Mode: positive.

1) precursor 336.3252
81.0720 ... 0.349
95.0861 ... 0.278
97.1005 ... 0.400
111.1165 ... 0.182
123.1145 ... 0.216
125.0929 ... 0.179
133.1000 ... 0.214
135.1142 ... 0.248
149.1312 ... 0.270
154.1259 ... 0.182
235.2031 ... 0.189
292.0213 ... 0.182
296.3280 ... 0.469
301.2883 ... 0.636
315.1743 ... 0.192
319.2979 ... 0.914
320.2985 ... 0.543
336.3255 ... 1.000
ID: Tentatively the lipid FA 22:2 amide (C22H41NO, [M+H]+). Some main peaks are unassigned, so the spectrum may be mixed. Retention 7.1 min.

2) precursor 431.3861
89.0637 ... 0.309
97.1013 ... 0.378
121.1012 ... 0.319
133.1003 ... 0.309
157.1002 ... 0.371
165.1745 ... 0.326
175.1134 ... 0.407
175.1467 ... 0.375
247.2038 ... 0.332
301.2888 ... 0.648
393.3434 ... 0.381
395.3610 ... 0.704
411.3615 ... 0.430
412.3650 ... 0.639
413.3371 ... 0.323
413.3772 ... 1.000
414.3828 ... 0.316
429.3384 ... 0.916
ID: Small ions: 121.1012 C9H13+, 97.1013 C7H13+. Retention 7.1 min.

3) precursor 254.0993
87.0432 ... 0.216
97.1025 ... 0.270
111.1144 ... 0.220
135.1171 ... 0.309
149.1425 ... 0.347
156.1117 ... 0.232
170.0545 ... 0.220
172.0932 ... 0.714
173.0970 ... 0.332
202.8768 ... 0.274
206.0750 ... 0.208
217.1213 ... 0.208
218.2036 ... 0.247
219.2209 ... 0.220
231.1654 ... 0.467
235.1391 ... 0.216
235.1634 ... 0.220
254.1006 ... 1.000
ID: Tentative composition C10H17NNaO5+. A better scan would help confirm this. Retention 7.1 min.

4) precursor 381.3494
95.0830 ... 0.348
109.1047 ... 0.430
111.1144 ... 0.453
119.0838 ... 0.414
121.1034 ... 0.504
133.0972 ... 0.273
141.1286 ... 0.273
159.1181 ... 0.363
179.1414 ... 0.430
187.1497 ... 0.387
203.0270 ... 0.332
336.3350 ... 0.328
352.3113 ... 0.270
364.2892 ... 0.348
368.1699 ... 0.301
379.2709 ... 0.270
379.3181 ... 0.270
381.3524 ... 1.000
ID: Tentative composition C28H45+. A better scan would help confirm this. Some main peaks are unassigned, so the spectrum may be mixed. Retention 7.2 min.

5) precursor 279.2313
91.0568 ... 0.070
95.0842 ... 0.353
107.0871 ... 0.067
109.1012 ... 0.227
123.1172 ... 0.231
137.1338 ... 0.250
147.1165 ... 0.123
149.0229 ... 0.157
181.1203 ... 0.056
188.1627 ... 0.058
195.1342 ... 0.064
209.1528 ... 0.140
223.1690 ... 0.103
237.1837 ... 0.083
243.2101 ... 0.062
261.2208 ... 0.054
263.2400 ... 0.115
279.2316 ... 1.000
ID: The ion is C18H31O2+. Retention 7.2 min.

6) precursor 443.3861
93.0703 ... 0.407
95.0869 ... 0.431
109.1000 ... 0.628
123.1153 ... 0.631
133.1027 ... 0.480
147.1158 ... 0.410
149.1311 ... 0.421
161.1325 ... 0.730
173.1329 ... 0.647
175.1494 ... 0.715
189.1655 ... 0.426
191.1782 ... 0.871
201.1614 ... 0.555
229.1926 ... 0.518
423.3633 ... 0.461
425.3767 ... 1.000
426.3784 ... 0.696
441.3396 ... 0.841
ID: Tentative composition C30H51O2+. A better scan would help confirm this. Retention 7.2 min.

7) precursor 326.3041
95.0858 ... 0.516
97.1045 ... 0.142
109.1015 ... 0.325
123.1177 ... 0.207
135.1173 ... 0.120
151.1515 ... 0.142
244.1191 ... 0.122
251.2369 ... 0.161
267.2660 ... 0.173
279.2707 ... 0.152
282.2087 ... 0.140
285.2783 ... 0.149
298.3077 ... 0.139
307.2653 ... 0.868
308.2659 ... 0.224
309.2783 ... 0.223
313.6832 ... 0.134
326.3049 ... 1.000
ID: Tentative composition C20H40NO2+. Retention 7.2 min.

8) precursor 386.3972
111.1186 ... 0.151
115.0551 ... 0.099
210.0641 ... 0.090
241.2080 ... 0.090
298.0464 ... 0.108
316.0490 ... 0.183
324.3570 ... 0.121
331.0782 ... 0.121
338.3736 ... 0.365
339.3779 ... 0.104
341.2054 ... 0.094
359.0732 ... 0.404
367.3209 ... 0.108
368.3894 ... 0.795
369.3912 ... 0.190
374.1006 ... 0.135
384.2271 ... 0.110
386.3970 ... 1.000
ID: Tentative composition C24H52NO2+. A better scan would help confirm this. Some main peaks are unassigned, so the spectrum may be mixed. Retention 7.2 min.

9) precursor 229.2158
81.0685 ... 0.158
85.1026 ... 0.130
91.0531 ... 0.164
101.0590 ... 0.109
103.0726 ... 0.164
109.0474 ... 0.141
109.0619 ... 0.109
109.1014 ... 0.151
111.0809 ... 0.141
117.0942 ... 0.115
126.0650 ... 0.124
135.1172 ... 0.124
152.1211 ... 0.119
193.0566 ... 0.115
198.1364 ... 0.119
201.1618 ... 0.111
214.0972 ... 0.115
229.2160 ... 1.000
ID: Tentative composition C14H29O2+. Retention 7.2 min.

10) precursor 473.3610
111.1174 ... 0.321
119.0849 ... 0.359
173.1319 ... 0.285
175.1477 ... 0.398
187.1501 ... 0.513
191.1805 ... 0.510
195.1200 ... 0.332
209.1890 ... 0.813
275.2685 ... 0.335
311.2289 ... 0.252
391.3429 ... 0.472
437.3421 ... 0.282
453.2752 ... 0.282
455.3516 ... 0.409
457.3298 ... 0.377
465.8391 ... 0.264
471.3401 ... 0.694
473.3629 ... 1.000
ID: Tentative composition C30H49O4+. Retention 7.3 min.

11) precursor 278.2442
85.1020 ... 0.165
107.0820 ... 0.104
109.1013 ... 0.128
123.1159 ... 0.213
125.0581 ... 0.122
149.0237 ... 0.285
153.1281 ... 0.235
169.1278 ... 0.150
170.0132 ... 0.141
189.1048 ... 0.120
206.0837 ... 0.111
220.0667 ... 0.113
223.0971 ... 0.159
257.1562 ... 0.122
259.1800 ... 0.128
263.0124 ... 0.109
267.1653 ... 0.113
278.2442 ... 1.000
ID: Small ions: 85.1020 C6H13+. Retention 7.3 min.

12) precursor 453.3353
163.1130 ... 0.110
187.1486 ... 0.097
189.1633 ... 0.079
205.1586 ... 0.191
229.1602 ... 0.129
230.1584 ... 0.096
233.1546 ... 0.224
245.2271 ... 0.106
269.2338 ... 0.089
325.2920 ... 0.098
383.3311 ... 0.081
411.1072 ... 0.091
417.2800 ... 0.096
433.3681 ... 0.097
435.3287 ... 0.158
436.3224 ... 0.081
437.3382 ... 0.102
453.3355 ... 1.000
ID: Tentative composition C30H45O3+. Retention 7.3 min.

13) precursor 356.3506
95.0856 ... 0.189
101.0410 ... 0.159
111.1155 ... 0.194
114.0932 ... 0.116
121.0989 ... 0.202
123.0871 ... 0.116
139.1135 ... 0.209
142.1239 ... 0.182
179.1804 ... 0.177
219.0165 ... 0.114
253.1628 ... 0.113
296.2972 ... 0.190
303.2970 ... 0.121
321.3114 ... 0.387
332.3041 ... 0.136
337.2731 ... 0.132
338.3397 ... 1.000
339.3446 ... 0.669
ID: The ion is C22H46NO2+. A better scan would help confirm this. Some main peaks are unassigned, so the spectrum may be mixed. Retention 7.4 min.

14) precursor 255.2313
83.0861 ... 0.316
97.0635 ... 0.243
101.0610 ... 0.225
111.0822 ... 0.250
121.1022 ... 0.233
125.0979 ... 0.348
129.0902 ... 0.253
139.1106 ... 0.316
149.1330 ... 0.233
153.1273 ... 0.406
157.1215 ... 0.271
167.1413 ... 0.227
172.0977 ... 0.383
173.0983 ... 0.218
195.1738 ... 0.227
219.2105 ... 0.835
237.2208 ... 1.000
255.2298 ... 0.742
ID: Precursor loses H2O to 237.2208, 2 H2O to 219.2105. Candidate ion formulas, none certain: C16H31O2+, score 0.89. Under C16H31O2+: main product ions: 237.2208 C16H29O+, 219.2105 C16H27+, 195.1738 C13H23O+, 157.1215 C9H17O2+, 153.1273 C10H17O+, 129.0902 C7H13O2+, 121.1022 C9H13+, 83.0861 C6H11+. Retention 7.4 min.

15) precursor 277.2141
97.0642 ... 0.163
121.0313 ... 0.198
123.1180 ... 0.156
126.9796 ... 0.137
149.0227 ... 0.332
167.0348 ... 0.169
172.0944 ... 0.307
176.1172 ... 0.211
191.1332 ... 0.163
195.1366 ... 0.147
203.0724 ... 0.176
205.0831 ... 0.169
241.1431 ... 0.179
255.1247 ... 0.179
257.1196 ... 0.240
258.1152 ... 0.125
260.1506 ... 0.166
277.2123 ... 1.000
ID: The ion is C16H30NaO2+. Another ion of the same compound would help confirm this. Some main peaks are unassigned, so the spectrum may be mixed. Retention 7.4 min.

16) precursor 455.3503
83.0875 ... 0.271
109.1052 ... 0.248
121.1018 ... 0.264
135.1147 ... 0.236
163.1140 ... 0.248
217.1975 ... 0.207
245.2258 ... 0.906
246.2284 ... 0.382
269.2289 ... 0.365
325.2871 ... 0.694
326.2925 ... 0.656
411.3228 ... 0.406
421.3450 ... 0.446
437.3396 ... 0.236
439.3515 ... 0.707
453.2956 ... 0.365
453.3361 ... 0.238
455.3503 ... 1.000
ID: Tentative composition C30H47O3+. Retention 7.4 min.

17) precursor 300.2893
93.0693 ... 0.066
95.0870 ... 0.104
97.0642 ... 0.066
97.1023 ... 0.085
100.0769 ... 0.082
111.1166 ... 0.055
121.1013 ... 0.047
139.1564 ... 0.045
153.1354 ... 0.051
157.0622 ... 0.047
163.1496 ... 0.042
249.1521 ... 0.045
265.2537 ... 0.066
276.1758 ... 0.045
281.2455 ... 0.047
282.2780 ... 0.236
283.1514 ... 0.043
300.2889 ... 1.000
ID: The ion is C18H38NO2+. Retention 7.5 min.

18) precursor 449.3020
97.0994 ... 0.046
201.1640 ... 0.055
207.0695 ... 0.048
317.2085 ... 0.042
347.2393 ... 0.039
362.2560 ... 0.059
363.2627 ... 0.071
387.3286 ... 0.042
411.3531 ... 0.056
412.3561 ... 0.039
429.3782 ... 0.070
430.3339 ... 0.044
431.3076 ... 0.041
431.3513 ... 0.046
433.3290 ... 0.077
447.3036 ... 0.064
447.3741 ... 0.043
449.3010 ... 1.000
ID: Tentative composition C28H42NaO3+. Another ion of the same compound would help confirm this. Retention 7.5 min.

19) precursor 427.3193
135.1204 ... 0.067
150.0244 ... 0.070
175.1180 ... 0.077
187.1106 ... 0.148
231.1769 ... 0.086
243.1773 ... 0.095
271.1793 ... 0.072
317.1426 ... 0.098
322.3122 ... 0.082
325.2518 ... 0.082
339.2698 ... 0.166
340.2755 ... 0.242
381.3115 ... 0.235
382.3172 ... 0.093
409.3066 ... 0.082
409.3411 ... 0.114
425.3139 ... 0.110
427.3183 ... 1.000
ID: The ion is C28H43O3+. A better scan would help confirm this. Retention 7.5 min.

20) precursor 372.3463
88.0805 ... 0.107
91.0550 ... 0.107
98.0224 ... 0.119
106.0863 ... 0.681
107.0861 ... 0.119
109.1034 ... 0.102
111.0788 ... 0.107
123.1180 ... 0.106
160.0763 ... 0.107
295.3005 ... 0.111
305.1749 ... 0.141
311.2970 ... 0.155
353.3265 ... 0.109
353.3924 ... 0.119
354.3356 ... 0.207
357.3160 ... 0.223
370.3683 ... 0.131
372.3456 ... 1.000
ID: Tentative composition C22H46NO3+. A better scan would help confirm this. Retention 7.6 min.

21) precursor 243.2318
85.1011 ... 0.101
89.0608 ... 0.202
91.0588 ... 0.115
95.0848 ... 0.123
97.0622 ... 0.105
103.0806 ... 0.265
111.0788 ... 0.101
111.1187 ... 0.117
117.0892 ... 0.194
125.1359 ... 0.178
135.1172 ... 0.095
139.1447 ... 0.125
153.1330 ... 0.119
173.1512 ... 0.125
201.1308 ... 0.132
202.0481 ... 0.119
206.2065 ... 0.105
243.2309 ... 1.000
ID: The ion is C15H31O2+. Retention 7.6 min.

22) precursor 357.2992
95.0855 ... 0.297 "C7H11+"
97.1006 ... 0.227 "C7H13+"
118.0864 ... 0.218
121.0990 ... 0.251
123.1184 ... 0.176
135.1172 ... 0.304 "C10H15+"
149.1325 ... 0.128 "C11H17+"
165.1620 ... 0.166
213.1577 ... 0.159
247.2412 ... 0.420 "C18H31+"
265.2514 ... 1.000 "C18H33O+"
266.2550 ... 0.176
283.2642 ... 0.208 "C18H35O2+"
310.3067 ... 0.124
339.2910 ... 0.320 "C21H39O3+"
340.2884 ... 0.134
357.2959 ... 0.227 "C21H41O4+ precursor"
357.3013 ... 0.276 "C21H41O4+ precursor"
ID: C21H41O4+; most likely C21H40O4 as [M+H]+. No structure assigned. Estimated probability 0.91. Retention 7.6 min.

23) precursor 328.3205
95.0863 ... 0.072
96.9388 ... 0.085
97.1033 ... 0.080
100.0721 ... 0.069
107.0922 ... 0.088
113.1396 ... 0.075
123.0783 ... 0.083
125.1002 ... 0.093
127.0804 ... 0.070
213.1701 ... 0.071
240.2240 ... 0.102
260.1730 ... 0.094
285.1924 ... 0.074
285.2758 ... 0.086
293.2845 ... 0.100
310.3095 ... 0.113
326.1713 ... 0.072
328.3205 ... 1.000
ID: The ion is C20H42NO2+. Retention 8.1 min.

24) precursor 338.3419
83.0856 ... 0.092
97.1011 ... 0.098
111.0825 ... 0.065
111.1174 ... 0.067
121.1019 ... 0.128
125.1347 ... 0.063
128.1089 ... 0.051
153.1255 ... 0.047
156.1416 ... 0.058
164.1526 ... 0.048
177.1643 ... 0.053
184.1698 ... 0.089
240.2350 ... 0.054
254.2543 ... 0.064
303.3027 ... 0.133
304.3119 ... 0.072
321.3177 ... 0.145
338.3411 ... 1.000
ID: The ion is C22H44NO+. Retention 8.7 min.

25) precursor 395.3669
81.0693 ... 0.062 "C6H9+"
95.0863 ... 0.066 "C7H11+"
111.1167 ... 0.054 "C8H15+"
121.1012 ... 0.073 "C9H13+"
133.1039 ... 0.088
135.1146 ... 0.058
145.1012 ... 0.135 "C11H13+"
146.1055 ... 0.066
147.1166 ... 0.123 "C11H15+"
159.1165 ... 0.217 "C12H15+"
160.1199 ... 0.056
161.1319 ... 0.068 "C12H17+"
199.1486 ... 0.072 "C15H19+"
214.1668 ... 0.053
241.1965 ... 0.064 "C18H25+"
255.2096 ... 0.056 "C19H27+"
269.2281 ... 0.060 "C20H29+"
395.3672 ... 1.000 "C29H47+ precursor"
ID: Tentative composition C29H47+. Class: Steroids and steroid derivatives. A better scan would help confirm this. Estimated probability 0.86. Retention 8.8 min.
Ranked candidates: Ikshusterol, CCC(CCC(C)C1CCC2C3C(O)C=C4CC(O)CCC4(C)C3CCC12C)C(C)C as [M+H-2H2O]+ 15%; Stigmast-4-ene-3,6-diol, CCC(CCC(C)C1CCC2C3CC(O)C4=CC(O)CCC4(C)C3CCC12C)C(C)C as [M+H-2H2O]+ 4%; CCC(CCC(C)C1CCC2C3C=CC4=CC=CCC4(C)C3CCC12C)C(C)C as [M+H]+ 3%; other 78%

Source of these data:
Species: Homo sapiens
Acquired on: maXis
Preparation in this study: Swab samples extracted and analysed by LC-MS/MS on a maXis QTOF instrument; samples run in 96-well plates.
Material: skin of right hand
Project: Amazon skin and environmental samples
Repository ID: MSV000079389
